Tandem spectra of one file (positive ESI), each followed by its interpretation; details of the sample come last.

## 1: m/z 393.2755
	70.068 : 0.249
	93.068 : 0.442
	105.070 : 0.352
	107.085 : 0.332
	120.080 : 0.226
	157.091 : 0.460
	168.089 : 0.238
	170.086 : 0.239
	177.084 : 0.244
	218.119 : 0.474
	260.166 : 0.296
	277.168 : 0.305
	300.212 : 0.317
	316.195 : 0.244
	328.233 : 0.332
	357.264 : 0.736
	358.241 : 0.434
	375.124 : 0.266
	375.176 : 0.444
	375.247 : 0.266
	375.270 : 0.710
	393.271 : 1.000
Neutral losses: H2O + NH3 to 358.241. Small ions: 105.070 C8H9+. Eluted at 14.4 min.

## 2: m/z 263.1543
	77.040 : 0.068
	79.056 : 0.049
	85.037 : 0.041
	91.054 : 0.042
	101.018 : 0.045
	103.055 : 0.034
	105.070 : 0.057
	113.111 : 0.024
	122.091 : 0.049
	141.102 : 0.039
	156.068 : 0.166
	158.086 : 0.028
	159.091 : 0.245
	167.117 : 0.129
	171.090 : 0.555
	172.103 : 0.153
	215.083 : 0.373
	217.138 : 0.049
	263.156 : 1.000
Small ions: 105.070 C8H9+, 103.055 C8H7+, 77.040 C6H5+. Eluted at 14.4 min.

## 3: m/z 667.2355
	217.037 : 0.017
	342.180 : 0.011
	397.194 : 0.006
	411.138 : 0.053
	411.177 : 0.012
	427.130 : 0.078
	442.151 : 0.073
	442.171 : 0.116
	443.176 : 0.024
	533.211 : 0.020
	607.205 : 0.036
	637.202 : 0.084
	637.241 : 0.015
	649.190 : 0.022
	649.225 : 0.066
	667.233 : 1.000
Neutral losses: H2O to 649.225. Candidate ion formulas, none certain: C30H39N2O15+ (score 0.22, explains 95%). Eluted at 14.4 min.

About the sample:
Source given for the study: vinegar
Instrument: Agilent 5977B,  TripleTOF5600
Material: commercial vinegar
Study: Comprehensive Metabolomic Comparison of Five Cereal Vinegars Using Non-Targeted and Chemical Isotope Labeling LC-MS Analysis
Keywords: GC-MS, LC-MS
Accession: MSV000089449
